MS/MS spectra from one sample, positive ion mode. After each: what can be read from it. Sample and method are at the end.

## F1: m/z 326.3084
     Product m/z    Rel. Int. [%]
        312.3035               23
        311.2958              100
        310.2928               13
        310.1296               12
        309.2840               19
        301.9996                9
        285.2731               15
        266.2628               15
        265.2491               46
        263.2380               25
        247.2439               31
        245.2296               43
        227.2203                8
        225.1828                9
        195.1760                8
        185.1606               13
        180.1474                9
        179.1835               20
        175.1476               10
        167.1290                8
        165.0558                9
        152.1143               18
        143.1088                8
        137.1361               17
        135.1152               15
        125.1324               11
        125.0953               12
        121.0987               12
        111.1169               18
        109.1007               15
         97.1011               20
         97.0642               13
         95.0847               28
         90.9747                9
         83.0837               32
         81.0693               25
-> The ion is C20H40NO2+. RT = 28 s

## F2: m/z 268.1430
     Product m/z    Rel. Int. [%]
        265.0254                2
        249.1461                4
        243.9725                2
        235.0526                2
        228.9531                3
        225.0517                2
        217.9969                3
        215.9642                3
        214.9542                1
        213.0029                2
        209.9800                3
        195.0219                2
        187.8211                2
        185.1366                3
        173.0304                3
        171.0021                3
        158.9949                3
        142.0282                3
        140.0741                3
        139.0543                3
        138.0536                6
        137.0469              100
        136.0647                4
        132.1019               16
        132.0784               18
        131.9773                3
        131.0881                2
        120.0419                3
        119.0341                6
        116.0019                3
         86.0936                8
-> Best ion formula, uncertain: C10H22NO7+. Another ion of the same compound would help confirm this. RT = 25 s.
Peak assignments: 119.0341 C4H7O4+; 132.1019 C6H14NO2+; 137.0469 C4H9O5+

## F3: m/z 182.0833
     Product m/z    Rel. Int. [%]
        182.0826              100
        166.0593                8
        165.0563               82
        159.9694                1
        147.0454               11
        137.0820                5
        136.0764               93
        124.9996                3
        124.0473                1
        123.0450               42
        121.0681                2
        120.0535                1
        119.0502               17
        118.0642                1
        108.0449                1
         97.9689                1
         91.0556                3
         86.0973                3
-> [M+H]+ of C9H11NO3, probably Tyrosine, NC(Cc1ccc(O)cc1)C(=O)O. RT = 20 s.
Structure candidates for C9H11NO3 [M+H]+, most likely first: Tyrosine, NC(Cc1ccc(O)cc1)C(=O)O 90%; other 10%
Peak assignments: 119.0502 C8H7O+ (CH5NO2 lost); 123.0450 C7H7O2+ (C2H5NO lost); 136.0764 C8H10NO+ tyrosine immonium; 147.0454 C9H7O2+ (H2O + NH3 lost); 165.0563 C9H9O3+ (NH3 lost); 182.0826 C9H12NO3+ (precursor)

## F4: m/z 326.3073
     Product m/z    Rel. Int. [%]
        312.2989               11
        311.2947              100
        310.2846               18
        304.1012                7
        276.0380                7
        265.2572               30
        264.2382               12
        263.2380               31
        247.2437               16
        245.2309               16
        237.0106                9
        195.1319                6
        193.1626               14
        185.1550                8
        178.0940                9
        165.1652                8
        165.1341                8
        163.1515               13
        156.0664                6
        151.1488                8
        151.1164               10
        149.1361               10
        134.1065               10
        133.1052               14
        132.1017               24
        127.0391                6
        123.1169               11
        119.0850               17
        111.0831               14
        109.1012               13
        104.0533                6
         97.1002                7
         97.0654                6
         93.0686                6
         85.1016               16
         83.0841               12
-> Best ion formula, uncertain: C20H40NO2+. RT = 25 s

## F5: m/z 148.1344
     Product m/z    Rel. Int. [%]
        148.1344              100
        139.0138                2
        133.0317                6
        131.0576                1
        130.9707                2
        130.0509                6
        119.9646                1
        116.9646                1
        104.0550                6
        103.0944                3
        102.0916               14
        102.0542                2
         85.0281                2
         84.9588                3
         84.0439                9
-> The ion is C7H18NO2+. This scan alone may not settle the call. RT = 28 s

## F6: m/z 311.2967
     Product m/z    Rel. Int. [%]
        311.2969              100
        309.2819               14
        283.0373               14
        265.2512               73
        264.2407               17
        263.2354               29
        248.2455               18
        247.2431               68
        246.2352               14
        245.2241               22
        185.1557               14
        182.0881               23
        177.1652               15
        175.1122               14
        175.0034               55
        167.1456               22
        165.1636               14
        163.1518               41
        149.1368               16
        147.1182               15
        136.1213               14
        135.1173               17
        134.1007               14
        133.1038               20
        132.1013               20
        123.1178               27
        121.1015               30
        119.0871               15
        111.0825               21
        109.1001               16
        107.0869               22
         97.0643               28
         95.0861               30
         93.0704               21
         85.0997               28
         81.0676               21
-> The ion is C20H39O2+. RT = 23 s

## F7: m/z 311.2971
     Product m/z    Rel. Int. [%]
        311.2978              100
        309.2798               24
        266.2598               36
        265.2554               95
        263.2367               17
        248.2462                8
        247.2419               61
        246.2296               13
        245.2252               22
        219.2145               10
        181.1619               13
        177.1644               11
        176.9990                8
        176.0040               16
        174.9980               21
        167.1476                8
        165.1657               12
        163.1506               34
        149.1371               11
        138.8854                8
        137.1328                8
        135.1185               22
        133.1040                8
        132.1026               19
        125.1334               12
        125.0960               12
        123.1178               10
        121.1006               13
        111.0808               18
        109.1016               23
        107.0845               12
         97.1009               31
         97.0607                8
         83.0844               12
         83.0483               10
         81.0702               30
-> Best ion formula, uncertain: C20H39O2+. May be an in-source fragment. RT = 25 s.
Peak assignments: 81.0702 C6H9+; 83.0483 C5H7O+; 83.0844 C6H11+; 97.1009 C7H13+; 107.0845 C8H11+; 109.1016 C8H13+; 111.0808 C7H11O+; 121.1006 C9H13+; 123.1178 C9H15+; 125.0960 C8H13O+; 125.1334 C9H17+; 135.1185 C10H15+; 137.1328 C10H17+; 163.1506 C12H19+; 165.1657 C12H21+; 245.2252 C18H29+ (C2H10O2 lost); 247.2419 C18H31+ (C2H8O2 lost); 263.2367 C18H31O+ (C2H8O lost); 265.2554 C18H33O+ (C2H6O lost); 311.2978 C20H39O2+ (precursor)

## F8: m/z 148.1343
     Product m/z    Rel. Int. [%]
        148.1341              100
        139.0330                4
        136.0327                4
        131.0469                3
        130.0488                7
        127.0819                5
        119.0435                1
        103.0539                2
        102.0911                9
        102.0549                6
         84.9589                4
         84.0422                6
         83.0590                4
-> The ion is C7H18NO2+. This scan alone may not settle the call. RT = 30 s

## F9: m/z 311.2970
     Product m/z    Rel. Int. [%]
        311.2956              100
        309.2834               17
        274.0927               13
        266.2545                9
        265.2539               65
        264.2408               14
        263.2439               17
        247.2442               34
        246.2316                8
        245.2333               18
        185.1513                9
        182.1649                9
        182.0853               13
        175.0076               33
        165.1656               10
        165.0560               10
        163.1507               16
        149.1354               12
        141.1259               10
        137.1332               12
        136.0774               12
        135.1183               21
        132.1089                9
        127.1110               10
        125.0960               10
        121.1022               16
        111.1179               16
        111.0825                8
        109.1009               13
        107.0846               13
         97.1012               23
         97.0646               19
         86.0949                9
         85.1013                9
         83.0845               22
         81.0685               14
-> Losses from the precursor: C2H6O to 265.2539. Small ions: 165.1656 C12H21+, 111.1179 C8H15+, 111.0825 C7H11O+, 97.1012 C7H13+, 85.1013 C6H13+, 83.0845 C6H11+. RT = 24 s

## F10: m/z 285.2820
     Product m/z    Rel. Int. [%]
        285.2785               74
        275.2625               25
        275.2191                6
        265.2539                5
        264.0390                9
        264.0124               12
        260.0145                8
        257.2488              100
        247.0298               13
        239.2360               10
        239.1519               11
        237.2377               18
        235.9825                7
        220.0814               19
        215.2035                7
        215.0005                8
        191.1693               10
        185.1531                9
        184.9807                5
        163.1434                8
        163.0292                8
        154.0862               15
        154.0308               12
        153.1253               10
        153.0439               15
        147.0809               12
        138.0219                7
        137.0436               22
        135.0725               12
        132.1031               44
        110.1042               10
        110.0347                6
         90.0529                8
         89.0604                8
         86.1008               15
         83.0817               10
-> Best ion formula, uncertain: C18H37O2+. This scan alone may not settle the call. Some main peaks are unassigned, so the spectrum may be mixed. RT = 32 s

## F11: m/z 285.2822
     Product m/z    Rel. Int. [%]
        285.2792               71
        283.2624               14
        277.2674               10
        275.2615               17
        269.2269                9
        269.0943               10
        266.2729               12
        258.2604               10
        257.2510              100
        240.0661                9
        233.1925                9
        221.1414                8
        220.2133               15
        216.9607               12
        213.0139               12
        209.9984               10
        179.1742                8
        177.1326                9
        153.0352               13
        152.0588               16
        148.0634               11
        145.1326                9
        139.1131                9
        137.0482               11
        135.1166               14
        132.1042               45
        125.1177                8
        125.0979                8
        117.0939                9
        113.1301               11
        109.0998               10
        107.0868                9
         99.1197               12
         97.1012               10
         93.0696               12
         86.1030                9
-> The ion is C18H37O2+. This scan alone may not settle the call. RT = 32 s

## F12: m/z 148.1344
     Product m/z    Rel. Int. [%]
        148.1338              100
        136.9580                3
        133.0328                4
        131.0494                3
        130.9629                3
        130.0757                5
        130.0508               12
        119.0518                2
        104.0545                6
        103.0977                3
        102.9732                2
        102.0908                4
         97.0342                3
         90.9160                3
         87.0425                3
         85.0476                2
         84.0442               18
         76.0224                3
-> The ion is C7H18NO2+. This scan alone may not settle the call. RT = 29 s

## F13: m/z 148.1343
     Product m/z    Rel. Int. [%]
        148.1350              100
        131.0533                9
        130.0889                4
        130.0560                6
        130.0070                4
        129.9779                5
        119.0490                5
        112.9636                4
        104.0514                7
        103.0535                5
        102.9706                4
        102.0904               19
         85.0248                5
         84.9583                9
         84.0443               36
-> The ion is C7H18NO2+. This scan alone may not settle the call. RT = 31 s

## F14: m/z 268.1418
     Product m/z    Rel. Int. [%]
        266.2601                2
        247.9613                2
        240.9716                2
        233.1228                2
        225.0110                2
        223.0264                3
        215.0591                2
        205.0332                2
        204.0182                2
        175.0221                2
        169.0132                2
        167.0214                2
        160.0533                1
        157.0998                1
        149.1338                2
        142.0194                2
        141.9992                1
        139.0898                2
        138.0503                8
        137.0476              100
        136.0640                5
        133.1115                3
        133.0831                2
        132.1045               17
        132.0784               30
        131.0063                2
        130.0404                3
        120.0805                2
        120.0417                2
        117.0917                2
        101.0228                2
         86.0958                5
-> Small ions: 132.1045 C6H14NO2+. RT = 23 s

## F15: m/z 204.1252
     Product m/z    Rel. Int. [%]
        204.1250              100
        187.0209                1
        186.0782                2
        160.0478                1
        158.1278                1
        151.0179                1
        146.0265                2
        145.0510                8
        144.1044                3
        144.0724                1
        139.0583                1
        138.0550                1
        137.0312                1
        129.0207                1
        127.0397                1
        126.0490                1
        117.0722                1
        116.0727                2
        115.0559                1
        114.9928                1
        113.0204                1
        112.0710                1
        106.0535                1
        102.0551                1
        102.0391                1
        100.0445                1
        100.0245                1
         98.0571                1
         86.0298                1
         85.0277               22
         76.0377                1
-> The ion is C9H18NO4+. This scan alone may not settle the call. RT = 20 s.
Peak assignments: 85.0277 C4H5O2+; 102.0551 C4H8NO2+; 116.0727 C5H10NO2+ (C4H8O2 lost); 144.1044 C7H14NO2+ (C2H4O2 lost); 145.0510 C6H9O4+ (C3H9N lost); 204.1250 C9H18NO4+ (precursor)

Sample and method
Organism or sample type: Mus musculus
Mass spectrometer: maXis
Study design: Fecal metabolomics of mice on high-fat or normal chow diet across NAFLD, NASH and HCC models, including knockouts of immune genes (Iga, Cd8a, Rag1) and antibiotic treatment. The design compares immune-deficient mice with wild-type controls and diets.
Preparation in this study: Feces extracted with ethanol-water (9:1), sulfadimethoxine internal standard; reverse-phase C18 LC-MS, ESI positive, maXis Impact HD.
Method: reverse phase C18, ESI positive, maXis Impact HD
Extract: ethanol-water (9:1)
Genotype: Cd8a knockout
Strain: C57Bl/6
Treatment: high-fat diet
Time: 6 months
Material: feces
Health: obese, CD8KO
Antibiotics: none
Dataset: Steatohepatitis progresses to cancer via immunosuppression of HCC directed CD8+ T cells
